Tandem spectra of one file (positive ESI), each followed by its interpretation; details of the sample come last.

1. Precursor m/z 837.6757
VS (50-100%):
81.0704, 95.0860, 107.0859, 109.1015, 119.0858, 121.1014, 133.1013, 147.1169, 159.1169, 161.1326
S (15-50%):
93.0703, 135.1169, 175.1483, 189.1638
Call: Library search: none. Formula: undetermined. Small ions: 161.1326 C12H17+, 159.1169 C12H15+, 147.1169 C11H15+, 135.1169 C10H15+, 133.1013 C10H13+, 119.0858 C9H11+, 109.1015 C8H13+, 107.0859 C8H11+, 95.0860 C7H11+, 93.0703 C7H9+, 81.0704 C6H9+. Eluted at 467 s.

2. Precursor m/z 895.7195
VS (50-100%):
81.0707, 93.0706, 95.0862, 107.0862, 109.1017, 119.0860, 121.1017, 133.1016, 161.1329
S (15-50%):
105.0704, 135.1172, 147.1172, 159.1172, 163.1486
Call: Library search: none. Formula: undetermined. Small ions: 163.1486 C12H19+, 161.1329 C12H17+, 159.1172 C12H15+, 147.1172 C11H15+, 135.1172 C10H15+, 133.1016 C10H13+, 119.0860 C9H11+, 109.1017 C8H13+, 107.0862 C8H11+, 105.0704 C8H9+, 95.0862 C7H11+. Eluted at 467 s.

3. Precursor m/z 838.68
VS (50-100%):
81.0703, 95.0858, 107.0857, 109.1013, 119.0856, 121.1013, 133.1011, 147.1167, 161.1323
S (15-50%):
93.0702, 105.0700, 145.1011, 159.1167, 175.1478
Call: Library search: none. Formula: undetermined. Small ions: 161.1323 C12H17+, 159.1167 C12H15+, 147.1167 C11H15+, 145.1011 C11H13+, 133.1011 C10H13+, 119.0856 C9H11+, 109.1013 C8H13+, 107.0857 C8H11+, 105.0700 C8H9+, 95.0858 C7H11+, 93.0702 C7H9+, 81.0703 C6H9+. Eluted at 468 s.

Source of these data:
Source: Euphorbiaceae
MS platform: Q-Exactive Plus
Preparation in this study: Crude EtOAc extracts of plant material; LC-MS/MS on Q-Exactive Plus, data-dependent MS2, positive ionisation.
Extract: ethyl acetate
Material: plant crude extract
Method: Q-Exactive Plus, ddMS2, positive mode
Setting: New Caledonia
Project: New Caledonian Euphorbiaceae part2
MassIVE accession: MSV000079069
